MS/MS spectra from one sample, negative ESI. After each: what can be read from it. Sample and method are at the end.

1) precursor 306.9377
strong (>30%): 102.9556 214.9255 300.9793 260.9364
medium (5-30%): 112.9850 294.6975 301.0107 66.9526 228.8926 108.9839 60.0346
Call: Reads as inorganic or metal-containing ion. The spectrum may be mixed. RT = 4.5 min Collision energy 40.

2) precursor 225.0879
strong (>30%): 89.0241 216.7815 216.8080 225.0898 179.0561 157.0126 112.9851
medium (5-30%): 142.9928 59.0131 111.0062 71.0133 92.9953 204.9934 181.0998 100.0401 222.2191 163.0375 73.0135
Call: Ion formula probably C10H13N2O4-. Some main peaks are unassigned, so the spectrum may be mixed. The spectrum may be mixed. RT = 4.5 min Collision energy 40.

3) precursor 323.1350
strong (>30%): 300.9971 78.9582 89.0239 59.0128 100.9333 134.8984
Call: Ion formula probably C13H23O9-. A better scan would help confirm this. Some main peaks are unassigned, so the spectrum may be mixed. The spectrum may be mixed. RT = 4.6 min Collision energy 40.

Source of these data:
Species: Triticum aestivum
Acquired on: Thermo Q Exactive HF-X Orbitrap
Strain: Zhoumai 22
Material: grain
Extract: 80% methanol
Method: negative polarity, C18
Sample metadata: cultivar: ZM22; chromatography: Reversed phase; Thermo Hypersil GOLD C18 (100 x 2.1mm, 1.9um)
Data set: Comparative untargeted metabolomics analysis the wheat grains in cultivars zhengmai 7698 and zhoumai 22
